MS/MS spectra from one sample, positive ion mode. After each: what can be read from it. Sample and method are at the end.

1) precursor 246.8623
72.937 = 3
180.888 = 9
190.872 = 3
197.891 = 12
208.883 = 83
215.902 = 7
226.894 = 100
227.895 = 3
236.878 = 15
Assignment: Likely inorganic or metal-containing ion. Confidence 0.80. Observed at 6.0 min.

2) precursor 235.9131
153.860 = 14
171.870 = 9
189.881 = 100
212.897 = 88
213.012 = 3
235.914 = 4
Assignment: Likely inorganic or metal-containing ion. Confidence 0.80. Observed at 4.5 min.

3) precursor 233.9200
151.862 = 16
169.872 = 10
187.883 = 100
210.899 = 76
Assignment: Likely inorganic or metal-containing ion. Confidence 0.80. Observed at 3.9 min.

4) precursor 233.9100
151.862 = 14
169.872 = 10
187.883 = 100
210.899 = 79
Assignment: Likely inorganic or metal-containing ion. Confidence 0.80. Observed at 5.4 min.

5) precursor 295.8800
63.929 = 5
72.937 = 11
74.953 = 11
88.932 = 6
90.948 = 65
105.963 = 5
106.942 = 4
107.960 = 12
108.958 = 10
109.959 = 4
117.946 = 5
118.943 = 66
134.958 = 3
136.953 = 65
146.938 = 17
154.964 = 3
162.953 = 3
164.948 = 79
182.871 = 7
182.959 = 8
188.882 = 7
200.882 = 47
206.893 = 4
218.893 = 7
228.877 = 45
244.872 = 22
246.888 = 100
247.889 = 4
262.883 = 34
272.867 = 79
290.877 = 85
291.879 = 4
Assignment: Likely inorganic or metal-containing ion. Confidence 0.80. Observed at 6.0 min.

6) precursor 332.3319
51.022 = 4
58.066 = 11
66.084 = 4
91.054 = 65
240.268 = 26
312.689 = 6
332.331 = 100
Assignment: Tentatively Benzyl-dimethyl-tetradecylammonium, CCCCCCCCCCCCCC[N+](C)(C)Cc1ccccc1 or a related isomer (C23H42N, [M]+). Confidence 0.57. Observed at 5.1 min.
Candidates for C23H42N [M]+, with the chance of each: Benzyl-dimethyl-tetradecylammonium, CCCCCCCCCCCCCC[N+](C)(C)Cc1ccccc1 (57%); not listed (43%)
Assigned peaks: 58.066 C3H8N+; 91.054 C7H7+; 240.268 C16H34N+ (loss of C7H8); 332.331 precursor

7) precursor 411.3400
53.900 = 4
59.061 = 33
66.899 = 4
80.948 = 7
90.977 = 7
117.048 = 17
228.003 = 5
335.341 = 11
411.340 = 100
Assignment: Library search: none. Candidate ion formulas, none certain: C24H47N2OS+ (53% of fragment height). Observed at 5.9 min.

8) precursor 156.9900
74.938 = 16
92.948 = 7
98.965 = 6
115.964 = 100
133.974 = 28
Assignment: Likely inorganic or metal-containing ion. Confidence 0.80. Observed at 3.4 min.

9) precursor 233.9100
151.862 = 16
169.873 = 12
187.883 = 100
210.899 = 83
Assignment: Likely inorganic or metal-containing ion. Confidence 0.80. Observed at 3.8 min.

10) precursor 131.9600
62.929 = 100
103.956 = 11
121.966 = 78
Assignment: Likely inorganic or metal-containing ion. Confidence 0.80. Observed at 4.2 min.

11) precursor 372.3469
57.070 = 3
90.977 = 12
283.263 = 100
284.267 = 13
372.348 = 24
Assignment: Tentatively 2-hexadecanoyloxyethyl-(2-hydroxyethyl)-dimethylazanium, CCCCCCCCCCCCCCCC(=O)OCC[N+](C)(C)CCO or a related isomer (C22H46NO3, [M]+). Confidence 0.52. Observed at 5.9 min.
Candidates for C22H46NO3 [M]+, with the chance of each: 2-hexadecanoyloxyethyl-(2-hydroxyethyl)-dimethylazanium, CCCCCCCCCCCCCCCC(=O)OCC[N+](C)(C)CCO (47%); not listed (53%)
Assigned peaks: 283.263 C18H35O2+ (loss of C4H11NO); 372.348 precursor

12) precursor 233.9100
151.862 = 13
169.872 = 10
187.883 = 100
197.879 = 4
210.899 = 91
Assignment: Likely inorganic or metal-containing ion. Confidence 0.80. Observed at 4.7 min.

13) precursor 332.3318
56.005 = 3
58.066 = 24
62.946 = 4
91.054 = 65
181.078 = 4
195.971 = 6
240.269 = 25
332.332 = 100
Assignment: Tentatively Benzyl-dimethyl-tetradecylammonium, CCCCCCCCCCCCCC[N+](C)(C)Cc1ccccc1 or a related isomer (C23H42N, [M]+). Likely class: Benzene and substituted derivatives. Confidence 0.57. Observed at 5.4 min.
Candidates for C23H42N [M]+, with the chance of each: Benzyl-dimethyl-tetradecylammonium, CCCCCCCCCCCCCC[N+](C)(C)Cc1ccccc1 (57%); not listed (43%)
Assigned peaks: 58.066 C3H8N+; 91.054 C7H7+; 240.269 C16H34N+ (loss of C7H8); 332.332 precursor

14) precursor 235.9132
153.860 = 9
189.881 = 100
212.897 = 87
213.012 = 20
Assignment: Likely inorganic or metal-containing ion. Confidence 0.80. Observed at 3.7 min.

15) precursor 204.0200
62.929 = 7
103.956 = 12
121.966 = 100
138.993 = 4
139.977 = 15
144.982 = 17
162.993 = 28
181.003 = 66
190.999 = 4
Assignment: Likely metal adduct ion. Confidence 0.71. Observed at 5.8 min.

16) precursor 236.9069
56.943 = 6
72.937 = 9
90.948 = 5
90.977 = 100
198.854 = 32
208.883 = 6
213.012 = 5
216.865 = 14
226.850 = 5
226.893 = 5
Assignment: Likely inorganic or metal-containing ion. Confidence 0.80. Observed at 5.9 min.

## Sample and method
Acquired on: Q Exactive
Sample: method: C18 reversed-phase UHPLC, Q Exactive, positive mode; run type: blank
Title: SEED - Rat Cecum
Accession: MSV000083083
